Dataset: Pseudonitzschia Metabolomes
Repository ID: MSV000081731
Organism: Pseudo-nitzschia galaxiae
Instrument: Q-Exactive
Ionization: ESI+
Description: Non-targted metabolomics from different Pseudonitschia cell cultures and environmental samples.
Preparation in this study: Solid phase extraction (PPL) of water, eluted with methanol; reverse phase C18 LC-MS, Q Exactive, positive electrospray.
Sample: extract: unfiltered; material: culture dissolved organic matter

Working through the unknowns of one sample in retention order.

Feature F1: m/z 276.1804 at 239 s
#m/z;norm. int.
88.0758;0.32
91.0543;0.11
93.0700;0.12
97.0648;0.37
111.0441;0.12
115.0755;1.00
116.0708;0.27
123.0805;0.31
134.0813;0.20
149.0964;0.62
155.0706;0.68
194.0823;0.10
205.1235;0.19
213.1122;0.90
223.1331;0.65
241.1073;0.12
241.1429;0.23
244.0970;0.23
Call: Tentative composition C13H26NO5+.
Assigned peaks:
m/z 241.1429 C13H21O4+
m/z 223.1331 C13H19O3+
m/z 213.1122 C11H17O4+
m/z 205.1235 C13H17O2+
m/z 149.0964 C10H13O+
m/z 123.0805 C8H11O+
m/z 115.0755 C6H11O2+
m/z 111.0441 C6H7O2+
m/z 97.0648 C6H9O+
m/z 93.0700 C7H9+
m/z 91.0543 C7H7+

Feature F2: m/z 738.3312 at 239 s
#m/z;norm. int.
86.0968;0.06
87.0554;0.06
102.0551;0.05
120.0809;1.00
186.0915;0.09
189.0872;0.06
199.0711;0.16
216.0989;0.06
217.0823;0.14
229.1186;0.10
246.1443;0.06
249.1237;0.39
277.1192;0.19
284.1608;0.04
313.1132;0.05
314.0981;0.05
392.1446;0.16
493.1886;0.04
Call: Small ions: 120.0809 C8H10N+, 102.0551 C4H8NO2+, 87.0554 C3H7N2O+, 86.0968 C5H12N+.

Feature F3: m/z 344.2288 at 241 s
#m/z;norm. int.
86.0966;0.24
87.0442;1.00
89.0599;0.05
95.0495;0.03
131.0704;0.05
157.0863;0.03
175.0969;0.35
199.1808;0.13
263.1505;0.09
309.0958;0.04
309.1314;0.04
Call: Small ions: 89.0599 C4H9O2+, 87.0442 C4H7O2+, 86.0966 C5H12N+.

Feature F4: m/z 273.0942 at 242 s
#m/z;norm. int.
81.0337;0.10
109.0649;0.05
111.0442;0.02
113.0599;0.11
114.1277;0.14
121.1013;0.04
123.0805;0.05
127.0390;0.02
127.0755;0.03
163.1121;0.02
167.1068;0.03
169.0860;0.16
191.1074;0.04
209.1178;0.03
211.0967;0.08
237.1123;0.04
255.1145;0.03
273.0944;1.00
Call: Likely formula C10H18O7 ([M+Na]+, ion C10H18NaO7+). This ion alone may not settle the call.
Assigned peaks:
m/z 273.0944 C10H18NaO7+ (precursor)
m/z 169.0860 C9H13O3+
m/z 127.0755 C7H11O2+
m/z 127.0390 C6H7O3+
m/z 123.0805 C8H11O+
m/z 121.1013 C9H13+
m/z 113.0599 C6H9O2+
m/z 111.0442 C6H7O2+
m/z 109.0649 C7H9O+
m/z 81.0337 C5H5O+

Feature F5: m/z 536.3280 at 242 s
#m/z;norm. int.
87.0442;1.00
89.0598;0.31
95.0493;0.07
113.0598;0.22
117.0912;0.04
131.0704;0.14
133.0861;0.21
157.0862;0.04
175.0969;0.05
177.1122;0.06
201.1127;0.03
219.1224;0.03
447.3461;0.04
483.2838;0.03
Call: Likely formula C22H46O13 ([M+NH4]+, ion C22H50NO13+). Class: Organooxygen compounds.
Assigned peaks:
m/z 177.1122 C8H17O4+
m/z 175.0969 C8H15O4+
m/z 157.0862 C8H13O3+
m/z 133.0861 C6H13O3+
m/z 131.0704 C6H11O3+
m/z 117.0912 C6H13O2+
m/z 113.0598 C6H9O2+
m/z 95.0493 C6H7O+
m/z 89.0598 C4H9O2+
m/z 87.0442 C4H7O2+

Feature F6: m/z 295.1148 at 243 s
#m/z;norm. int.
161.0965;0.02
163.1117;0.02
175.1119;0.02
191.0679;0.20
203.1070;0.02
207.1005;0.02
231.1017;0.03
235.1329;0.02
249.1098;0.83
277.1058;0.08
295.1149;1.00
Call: Tentative composition C13H20NaO6+. This ion alone may not settle the call.
Assigned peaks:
m/z 295.1149 C13H20NaO6+ (precursor)
m/z 277.1058 C13H18NaO5+
m/z 249.1098 C12H18NaO4+
m/z 191.0679 C9H12NaO3+

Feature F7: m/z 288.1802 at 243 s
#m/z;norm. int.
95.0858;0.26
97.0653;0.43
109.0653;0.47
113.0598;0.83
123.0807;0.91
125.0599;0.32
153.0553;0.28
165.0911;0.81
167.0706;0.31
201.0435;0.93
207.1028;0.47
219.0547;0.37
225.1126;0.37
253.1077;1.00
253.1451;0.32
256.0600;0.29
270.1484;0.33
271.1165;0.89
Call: Composition C14H26NO5+; not identified further. A better scan would help confirm this.
Assigned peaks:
m/z 225.1126 C12H17O4+
m/z 207.1028 C12H15O3+
m/z 153.0553 C8H9O3+
m/z 125.0599 C7H9O2+
m/z 123.0807 C8H11O+
m/z 113.0598 C6H9O2+
m/z 109.0653 C7H9O+
m/z 97.0653 C6H9O+
m/z 95.0858 C7H11+

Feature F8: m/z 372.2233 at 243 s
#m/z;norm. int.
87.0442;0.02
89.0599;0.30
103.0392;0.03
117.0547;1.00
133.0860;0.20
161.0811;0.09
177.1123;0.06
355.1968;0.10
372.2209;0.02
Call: [M+NH4]+ of C15H30O9, probably COC(=O)COCCOCCOCCOCCOCCOCCO. Class: Carboxylic acids and derivatives.
Assigned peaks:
m/z 372.2209 C15H34NO9+ (precursor)
m/z 355.1968 C15H31O9+
m/z 177.1123 C8H17O4+
m/z 161.0811 C7H13O4+
m/z 133.0860 C6H13O3+
m/z 117.0547 C5H9O3+
m/z 89.0599 C4H9O2+
Ranked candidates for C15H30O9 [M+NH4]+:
COC(=O)COCCOCCOCCOCCOCCOCCO 0.73
O=C(O)CCOCCOCCOCCOCCOCCOCCO 0.05
not listed 0.22

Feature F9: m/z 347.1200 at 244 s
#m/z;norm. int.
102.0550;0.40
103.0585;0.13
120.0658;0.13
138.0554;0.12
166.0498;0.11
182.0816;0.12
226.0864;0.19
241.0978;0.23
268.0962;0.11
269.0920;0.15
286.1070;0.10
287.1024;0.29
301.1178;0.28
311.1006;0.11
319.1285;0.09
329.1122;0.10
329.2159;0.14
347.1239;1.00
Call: Reads as calcium adduct ion (CaC17H24N2OCl+).

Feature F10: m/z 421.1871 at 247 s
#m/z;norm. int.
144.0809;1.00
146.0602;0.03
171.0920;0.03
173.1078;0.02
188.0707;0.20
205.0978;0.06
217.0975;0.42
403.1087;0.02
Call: Likely formula C23H24N4O4 ([M+H]+, ion C23H25N4O4+).
Assigned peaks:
m/z 217.0975 C12H13N2O2+
m/z 205.0978 C11H13N2O2+
m/z 188.0707 C11H10NO2+
m/z 144.0809 C10H10N+
Ranked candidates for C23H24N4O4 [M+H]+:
O=C(O)C(Cc1c[nH]c2ccccc12)NCNC(Cc1c[nH]c2ccccc12)C(=O)O (in silico) 0.12
not listed 0.88

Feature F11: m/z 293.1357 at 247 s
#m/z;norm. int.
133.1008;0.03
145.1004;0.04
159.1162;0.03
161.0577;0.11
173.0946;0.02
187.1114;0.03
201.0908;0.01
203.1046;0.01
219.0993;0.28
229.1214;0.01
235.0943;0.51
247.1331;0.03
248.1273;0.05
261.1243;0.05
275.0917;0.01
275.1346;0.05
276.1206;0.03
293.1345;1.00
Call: Small ions: 133.1008 C10H13+.

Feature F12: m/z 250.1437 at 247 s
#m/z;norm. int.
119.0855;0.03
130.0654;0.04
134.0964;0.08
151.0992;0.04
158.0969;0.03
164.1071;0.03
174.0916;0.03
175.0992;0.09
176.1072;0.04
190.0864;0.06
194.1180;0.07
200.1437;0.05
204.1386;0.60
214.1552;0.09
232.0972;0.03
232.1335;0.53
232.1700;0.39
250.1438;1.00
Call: Composition C14H20NO3+; not identified further. A better scan would help confirm this.
Assigned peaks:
m/z 250.1438 C14H20NO3+ (precursor)
m/z 232.1335 C14H18NO2+
m/z 204.1386 C13H18NO+
m/z 194.1180 C11H16NO2+
m/z 190.0864 C11H12NO2+
m/z 176.1072 C11H14NO+
m/z 175.0992 C11H13NO+•
m/z 174.0916 C11H12NO+
m/z 164.1071 C10H14NO+
m/z 158.0969 C11H12N+
m/z 134.0964 C9H12N+
m/z 130.0654 C9H8N+
m/z 119.0855 C9H11+

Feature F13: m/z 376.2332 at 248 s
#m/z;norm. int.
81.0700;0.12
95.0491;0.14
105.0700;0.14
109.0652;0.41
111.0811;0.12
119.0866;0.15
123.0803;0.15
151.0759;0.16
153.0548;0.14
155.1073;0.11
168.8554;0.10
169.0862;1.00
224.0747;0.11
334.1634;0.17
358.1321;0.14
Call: Tentative composition C18H34NO7+. A better scan would help confirm this.
Assigned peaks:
m/z 169.0862 C9H13O3+
m/z 155.1073 C9H15O2+
m/z 153.0548 C8H9O3+
m/z 151.0759 C9H11O2+
m/z 123.0803 C8H11O+
m/z 119.0866 C9H11+
m/z 111.0811 C7H11O+
m/z 109.0652 C7H9O+
m/z 105.0700 C8H9+
m/z 95.0491 C6H7O+
m/z 81.0700 C6H9+

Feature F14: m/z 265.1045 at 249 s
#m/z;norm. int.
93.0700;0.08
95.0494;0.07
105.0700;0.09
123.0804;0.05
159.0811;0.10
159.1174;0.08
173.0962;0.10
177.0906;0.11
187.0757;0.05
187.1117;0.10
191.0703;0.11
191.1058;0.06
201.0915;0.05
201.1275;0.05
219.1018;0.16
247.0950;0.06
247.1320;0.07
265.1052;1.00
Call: Likely formula C12H18O5 ([M+Na]+, ion C12H18NaO5+).
Assigned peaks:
m/z 265.1052 C12H18NaO5+ (precursor)
m/z 247.0950 C12H16NaO4+
m/z 191.0703 C11H11O3+
m/z 187.0757 C12H11O2+
m/z 177.0906 C11H13O2+
m/z 173.0962 C12H13O+
m/z 159.0811 C11H11O+
m/z 123.0804 C8H11O+
m/z 105.0700 C8H9+
m/z 95.0494 C6H7O+
m/z 93.0700 C7H9+

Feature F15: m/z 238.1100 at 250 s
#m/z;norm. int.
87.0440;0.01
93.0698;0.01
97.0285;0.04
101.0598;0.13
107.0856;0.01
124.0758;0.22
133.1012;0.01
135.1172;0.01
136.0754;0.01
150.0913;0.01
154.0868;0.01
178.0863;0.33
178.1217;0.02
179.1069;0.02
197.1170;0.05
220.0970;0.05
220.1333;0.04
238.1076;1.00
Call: Likely formula C12H15NO4 ([M+H]+, ion C12H16NO4+).
Assigned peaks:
m/z 238.1076 C12H16NO4+ (precursor)
m/z 220.0970 C12H14NO3+
m/z 179.1069 C11H15O2+
m/z 178.0863 C10H12NO2+
m/z 124.0758 C7H10NO+
m/z 101.0598 C5H9O2+
m/z 97.0285 C5H5O2+
